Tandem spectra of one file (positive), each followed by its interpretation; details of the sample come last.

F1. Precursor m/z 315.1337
# Small peaks (0-8%)
67.055 [C5H7+], 81.070 [C6H9+], 85.065 [C5H9O+], 93.070 [C7H9+], 95.086 [C7H11+], 109.102 [C8H13+], 187.111 [C13H15O+], 214.110, 241.133, 252.101, 253.134 [C16H17N2O+], 255.083
# Mid-size peaks (8-33%)
297.123, 315.133 [C17H19N2O4+ (precursor)]
# Big peaks (33-100%)
227.118 [C14H15N2O+], 255.113 [C15H15N2O2+], 269.128 [C16H17N2O2+], 287.139 [C16H19N2O3+]
Assignment: Likely formula C17H18N2O4 ([M+H]+, ion C17H19N2O4+). Estimated probability 0.78. RT 464 s.
Chance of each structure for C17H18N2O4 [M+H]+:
- C=CC1=C(C)C(=O)NC1=Cc1[nH]c(C=O)c(CCC(=O)O)c1C, p=0.23
- C=CC1=C(C)C(=Cc2[nH]c(C=O)c(CCC(=O)O)c2C)NC1=O, p=0.06
- other, p=0.71

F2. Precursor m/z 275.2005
# Mid-size peaks (8-33%)
81.070 [C6H9+], 99.081 [C6H11O+], 119.086 [C9H11+], 145.101 [C11H13+], 163.112 [C11H15O+], 173.133 [C13H17+], 183.117, 189.128 [C13H17O+]
# Big peaks (33-100%)
85.065 [C5H9O+], 159.117 [C12H15+], 187.112 [C13H15O+], 191.143 [C13H19O+], 201.127 [C14H17O+], 215.143 [C15H19O+], 217.158 [C15H21O+], 230.118, 257.190 [C18H25O+], 275.200 [C18H27O2+ (precursor)]
Assignment: Ion formula C18H27O2+; adduct and structure open. Estimated probability 1.00. RT 473 s.
Chance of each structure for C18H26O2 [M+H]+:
- CC(=O)CCC=C(C)C=CC1=C(C)C(=O)CCC1(C)C, p=0.18
- CC(=O)C=CC=C(C)C=CC12OC1(C)CCCC2(C)C, p=0.07
- other, p=0.75

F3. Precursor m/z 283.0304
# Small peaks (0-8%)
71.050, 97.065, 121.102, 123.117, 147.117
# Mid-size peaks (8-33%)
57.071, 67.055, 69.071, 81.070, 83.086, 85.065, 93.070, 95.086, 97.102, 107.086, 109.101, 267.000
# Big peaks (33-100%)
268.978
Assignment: Reads as inorganic or metal-containing ion. This scan alone may not settle the call. Estimated probability 0.78. RT 475 s.

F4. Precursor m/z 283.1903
# Mid-size peaks (8-33%)
57.071 [C4H9+], 67.055 [C5H7+], 69.070 [C5H9+], 71.050 [C4H7O+], 81.071 [C6H9+], 83.086 [C6H11+], 85.065 [C5H9O+], 93.070 [C7H9+], 95.086 [C7H11+], 107.086 [C8H11+], 109.101 [C8H13+], 111.081 [C7H11O+], 121.101 [C9H13+], 123.118 [C9H15+], 135.117 [C10H15+], 147.117 [C11H15+], 266.998
# Big peaks (33-100%)
268.978
Assignment: Likely formula C16H26O4 ([M+H]+, ion C16H27O4+). Estimated probability 0.82. RT 476 s.

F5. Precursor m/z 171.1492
# Small peaks (0-8%)
57.071, 69.071, 93.070, 116.972, 129.070, 143.085, 148.977, 156.094
# Mid-size peaks (8-33%)
55.055 [C4H7+], 83.086 [C6H11+]
# Big peaks (33-100%)
72.045 [C3H6NO+], 89.071 [C3H9N2O+], 171.149 [C9H19N2O+ (precursor)]
Assignment: Likely formula C9H18N2O ([M+H]+, ion C9H19N2O+). Estimated probability 0.90. RT 479 s.
Chance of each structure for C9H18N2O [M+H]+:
- 3-Cyclohexyl-1,1-dimethylurea, CN(C)C(=O)NC1CCCCC1, p=0.28
- other, p=0.72

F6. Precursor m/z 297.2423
# Mid-size peaks (8-33%)
55.055 [C4H7+], 69.070 [C5H9+], 85.065 [C5H9O+], 107.086 [C8H11+], 113.096 [C7H13O+], 121.101 [C9H13+], 123.117 [C9H15+], 125.096 [C8H13O+], 135.117 [C10H15+], 139.111 [C9H15O+], 147.117 [C11H15+], 266.998
# Big peaks (33-100%)
67.055 [C5H7+], 81.071 [C6H9+], 93.070 [C7H9+], 95.086 [C7H11+], 109.102 [C8H13+], 283.030
Assignment: Tentatively the lipid FA 18:1;O2 (C18H34O4, [M+H-H2O]+). Estimated probability 0.53. RT 481 s.

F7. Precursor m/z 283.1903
# Mid-size peaks (8-33%)
55.055 [C4H7+], 67.055 [C5H7+], 71.050 [C4H7O+], 79.055 [C6H7+], 83.086 [C6H11+], 97.065 [C6H9O+], 107.086 [C8H11+], 109.102 [C8H13+], 121.101 [C9H13+], 266.999
# Big peaks (33-100%)
57.071 [C4H9+], 69.070 [C5H9+], 81.070 [C6H9+], 85.065 [C5H9O+], 93.070 [C7H9+], 95.086 [C7H11+], 135.117 [C10H15+], 268.978
Assignment: Ion formula C16H27O4+; adduct and structure open. Estimated probability 0.98. RT 482 s.

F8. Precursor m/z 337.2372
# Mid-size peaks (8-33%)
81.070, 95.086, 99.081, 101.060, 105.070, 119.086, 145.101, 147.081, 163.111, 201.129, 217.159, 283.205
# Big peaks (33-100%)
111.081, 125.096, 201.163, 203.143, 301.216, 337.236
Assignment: Mass differences fit 2 H2O to 301.216, 3 H2O to 283.205. By mass alone: 147.081 C10H11O+, 145.101 C11H13+, 125.096 C8H13O+, 119.086 C9H11+, 111.081 C7H11O+, 105.070 C8H9+, 101.060 C5H9O2+, 99.081 C6H11O+, 95.086 C7H11+, 81.070 C6H9+. RT 484 s.

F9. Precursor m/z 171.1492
# Small peaks (0-8%)
69.071 [C5H9+], 95.065, 95.086, 97.065, 111.081, 143.085, 148.977, 156.093
# Mid-size peaks (8-33%)
55.055 [C4H7+], 83.086 [C6H11+]
# Big peaks (33-100%)
72.045 [C3H6NO+], 89.071 [C3H9N2O+], 171.149 [C9H19N2O+ (precursor)]
Assignment: Likely formula C9H18N2O ([M+H]+, ion C9H19N2O+). Estimated probability 0.90. RT 485 s.
Chance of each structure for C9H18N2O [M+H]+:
- 3-Cyclohexyl-1,1-dimethylurea, CN(C)C(=O)NC1CCCCC1, p=0.28
- other, p=0.72

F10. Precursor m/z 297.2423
# Mid-size peaks (8-33%)
55.055 [C4H7+], 83.086 [C6H11+], 85.065 [C5H9O+], 97.065 [C6H9O+], 97.101 [C7H13+], 121.101 [C9H13+], 135.116 [C10H15+], 266.999
# Big peaks (33-100%)
67.055 [C5H7+], 69.070 [C5H9+], 81.070 [C6H9+], 93.070 [C7H9+], 95.086 [C7H11+], 107.086 [C8H11+], 109.102 [C8H13+], 123.117 [C9H15+], 125.096 [C8H13O+], 283.031
Assignment: Tentatively the lipid FA 18:1;O2 (C18H34O4, [M+H-H2O]+). Estimated probability 0.53. RT 487 s.

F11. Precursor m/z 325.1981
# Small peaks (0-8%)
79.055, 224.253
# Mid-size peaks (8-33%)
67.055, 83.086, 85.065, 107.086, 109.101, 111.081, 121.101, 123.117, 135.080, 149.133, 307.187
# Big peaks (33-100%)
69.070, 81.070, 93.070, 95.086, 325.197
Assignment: By mass alone: 149.133 C11H17+, 121.101 C9H13+, 111.081 C7H11O+, 109.101 C8H13+, 107.086 C8H11+, 95.086 C7H11+, 93.070 C7H9+, 85.065 C5H9O+, 83.086 C6H11+, 81.070 C6H9+, 79.055 C6H7+, 69.070 C5H9+, 67.055 C5H7+. RT 487 s.

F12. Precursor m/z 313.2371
# Mid-size peaks (8-33%)
79.055 [C6H7+], 97.102 [C7H13+], 111.081 [C7H11O+], 125.096 [C8H13O+], 133.101 [C10H13+], 147.117 [C11H15+], 149.133 [C11H17+], 259.205 [C18H27O+]
# Big peaks (33-100%)
67.055 [C5H7+], 69.070 [C5H9+], 81.070 [C6H9+], 93.070 [C7H9+], 95.086 [C7H11+], 107.086 [C8H11+], 109.102 [C8H13+], 121.101 [C9H13+], 135.117 [C10H15+], 277.216 [C18H29O2+]
Assignment: Tentatively the lipid FA 18:1;O3 (C18H34O5, [M+H-H2O]+). Estimated probability 0.50. RT 490 s.

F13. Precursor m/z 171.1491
# Small peaks (0-8%)
69.070, 92.050, 95.086, 97.065, 97.101, 107.086, 128.062, 143.086, 148.977, 156.093
# Mid-size peaks (8-33%)
55.055 [C4H7+], 83.086 [C6H11+]
# Big peaks (33-100%)
72.045 [C3H6NO+], 89.071 [C3H9N2O+], 171.149 [C9H19N2O+ (precursor)]
Assignment: Likely formula C9H18N2O ([M+H]+, ion C9H19N2O+). Estimated probability 0.90. RT 491 s.
Chance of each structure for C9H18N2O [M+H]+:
- 3-Cyclohexyl-1,1-dimethylurea, CN(C)C(=O)NC1CCCCC1, p=0.28
- other, p=0.72

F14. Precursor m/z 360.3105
# Small peaks (0-8%)
173.893
# Mid-size peaks (8-33%)
57.071 [C4H9+]
# Big peaks (33-100%)
74.097 [C4H12N+]
Assignment: Ion formula probably C20H42NO4+. Estimated probability 0.88. RT 492 s.

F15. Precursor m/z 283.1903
# Mid-size peaks (8-33%)
55.055 [C4H7+], 57.070 [C4H9+], 67.055 [C5H7+], 69.071 [C5H9+], 71.050 [C4H7O+], 81.071 [C6H9+], 83.086 [C6H11+], 85.065 [C5H9O+], 93.070 [C7H9+], 95.086 [C7H11+], 97.065 [C6H9O+], 107.086 [C8H11+], 109.102 [C8H13+], 121.101 [C9H13+], 123.117 [C9H15+], 133.101 [C10H13+], 266.999
# Big peaks (33-100%)
268.978
Assignment: Ion formula C16H27O4+; adduct and structure open. Estimated probability 0.98. RT 493 s.

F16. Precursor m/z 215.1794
# Small peaks (0-8%)
91.055 [C7H7+], 93.070 [C7H9+]
# Mid-size peaks (8-33%)
81.070 [C6H9+], 95.086 [C7H11+], 105.070 [C8H9+], 107.086 [C8H11+], 117.070 [C9H9+], 119.086 [C9H11+], 121.101 [C9H13+], 131.086 [C10H11+], 133.101 [C10H13+], 147.117 [C11H15+], 173.132 [C13H17+], 187.148 [C14H19+]
# Big peaks (33-100%)
145.101 [C11H13+], 159.117 [C12H15+], 198.050, 215.179 [C16H23+ (precursor)]
Assignment: Ion formula C16H23+; adduct and structure open. Estimated probability 1.00. RT 494 s.

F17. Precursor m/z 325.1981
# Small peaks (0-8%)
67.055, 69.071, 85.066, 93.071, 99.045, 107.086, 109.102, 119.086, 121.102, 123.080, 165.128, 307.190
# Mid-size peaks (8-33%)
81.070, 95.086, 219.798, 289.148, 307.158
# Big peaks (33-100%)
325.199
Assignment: By mass alone: 123.080 C8H11O+, 119.086 C9H11+, 109.102 C8H13+, 107.086 C8H11+, 99.045 C5H7O2+, 95.086 C7H11+, 81.070 C6H9+, 69.071 C5H9+, 67.055 C5H7+. RT 495 s.

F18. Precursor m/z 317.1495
# Small peaks (0-8%)
93.070, 134.060 [C8H8NO+], 174.091 [C11H12NO+], 188.107, 201.140, 214.110, 243.149 [C15H19N2O+], 244.133, 253.134, 261.160, 317.149 [C17H21N2O4+ (precursor)]
# Mid-size peaks (8-33%)
152.071 [C8H10NO2+], 255.149, 299.139
# Big peaks (33-100%)
229.133 [C14H17N2O+], 257.128 [C15H17N2O2+], 271.144, 289.154
Assignment: Likely formula C17H20N2O4 ([M+H]+, ion C17H21N2O4+). Likely class: Tetrapyrroles and derivatives. Estimated probability 0.86. RT 499 s.
Chance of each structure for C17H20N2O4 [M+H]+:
- CCC1=C(C)C(=O)NC1=Cc1[nH]c(C=O)c(CCC(=O)O)c1C (in silico), p=0.11
- CCC1=C(C)C(=Cc2[nH]c(C=O)c(CCC(=O)O)c2C)NC1=O (in silico), p=0.05
- other, p=0.84

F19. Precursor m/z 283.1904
# Mid-size peaks (8-33%)
67.055 [C5H7+], 79.055 [C6H7+], 81.070 [C6H9+], 93.070 [C7H9+], 95.086 [C7H11+], 97.065 [C6H9O+], 107.086 [C8H11+], 109.101 [C8H13+], 121.102 [C9H13+], 125.060 [C7H9O2+], 135.117 [C10H15+], 143.070 [C7H11O3+], 265.179, 266.999
# Big peaks (33-100%)
57.071 [C4H9+], 69.071 [C5H9+], 85.065 [C5H9O+], 268.978
Assignment: Ion formula C16H27O4+; adduct and structure open. Estimated probability 0.98. RT 507 s.

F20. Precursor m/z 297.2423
# Mid-size peaks (8-33%)
56.050, 79.055 [C6H7+], 83.086 [C6H11+], 85.065 [C5H9O+], 97.102 [C7H13+], 102.055, 107.086 [C8H11+], 121.101 [C9H13+], 123.117 [C9H15+], 135.117 [C10H15+], 279.232 [C18H31O2+], 283.030
# Big peaks (33-100%)
67.055 [C5H7+], 69.070 [C5H9+], 81.070 [C6H9+], 93.070 [C7H9+], 95.086 [C7H11+], 109.102 [C8H13+]
Assignment: Tentatively the lipid FA 18:1;O2 (C18H34O4, [M+H-H2O]+). Estimated probability 0.54. RT 508 s.

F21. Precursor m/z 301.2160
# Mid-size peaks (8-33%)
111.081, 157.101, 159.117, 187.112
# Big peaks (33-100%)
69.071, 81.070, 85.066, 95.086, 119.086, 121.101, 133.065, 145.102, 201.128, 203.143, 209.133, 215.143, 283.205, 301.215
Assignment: Ranked ion formulas (unconfirmed): C20H29O2+, score 0.90. If C20H29O2+: fragments: 215.143 C15H19O+, 203.143 C14H19O+, 201.128 C14H17O+, 187.112 C13H15O+, 159.117 C12H15+, 157.101 C12H13+, 145.102 C11H13+, 133.065 C9H9O+, 121.101 C9H13+, 119.086 C9H11+, 111.081 C7H11O+, 95.086 C7H11+, 85.066 C5H9O+, 81.070 C6H9+, 69.071 C5H9+. RT 511 s.

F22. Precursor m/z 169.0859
# Small peaks (0-8%)
105.070 [C8H9+], 109.065 [C7H9O+], 109.101, 113.108, 154.063 [C8H10O3+•]
# Mid-size peaks (8-33%)
57.045, 67.055 [C5H7+], 71.050 [C4H7O+], 71.086 [C5H11+], 81.070 [C6H9+], 85.029 [C4H5O2+], 95.086 [C7H11+], 99.081 [C6H11O+], 111.081 [C7H11O+], 123.081 [C8H11O+], 127.076 [C7H11O2+], 141.128
# Big peaks (33-100%)
169.086 [C9H13O3+ (precursor)]
Assignment: Likely formula C9H12O3 ([M+H]+, ion C9H13O3+). Estimated probability 0.85. RT 514 s.
Chance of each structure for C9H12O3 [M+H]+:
- Furfuryl butyrate, CCCC(=O)OCc1ccco1, p=0.15
- other, p=0.85

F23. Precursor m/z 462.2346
# Small peaks (0-8%)
173.056 [C6H9N2O4+], 224.260
# Mid-size peaks (8-33%)
74.097 [C4H12N+], 75.056 [C2H7N2O+], 120.081 [C8H10N+], 143.118 [C7H15N2O+], 177.103 [C10H13N2O+]
# Big peaks (33-100%)
86.097 [C5H12N+], 132.081 [C9H10N+], 245.165 [C15H21N2O+]
Assignment: Ion formula probably C22H32N5O6+. Estimated probability 0.66. RT 517 s.

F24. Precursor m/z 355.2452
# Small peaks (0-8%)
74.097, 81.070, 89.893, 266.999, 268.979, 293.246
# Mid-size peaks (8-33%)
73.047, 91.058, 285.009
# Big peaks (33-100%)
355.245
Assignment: Ion formula C18H36NaO5+; adduct and structure open. This ion alone may not settle the call. RT 518 s.

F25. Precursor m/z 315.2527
# Mid-size peaks (8-33%)
69.070 [C5H9+], 83.086 [C6H11+], 93.070 [C7H9+], 107.086 [C8H11+], 121.101 [C9H13+], 135.117 [C10H15+], 137.133 [C10H17+], 219.211 [C16H27+], 269.128, 287.139, 297.123
# Big peaks (33-100%)
67.055 [C5H7+], 81.070 [C6H9+], 95.086 [C7H11+], 109.102 [C8H13+], 123.117 [C9H15+], 227.118, 255.113
Assignment: Ion formula C18H35O4+; adduct and structure open. Likely class: Fatty Acyls. Estimated probability 1.00. RT 519 s.

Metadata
Source: Mastigocladus laminosus SAG 4.840
Acquired on: Q Exactive HF
Extract: solid phase extraction
Setting: shaking flask culture
Material: culture supernatant
Dataset: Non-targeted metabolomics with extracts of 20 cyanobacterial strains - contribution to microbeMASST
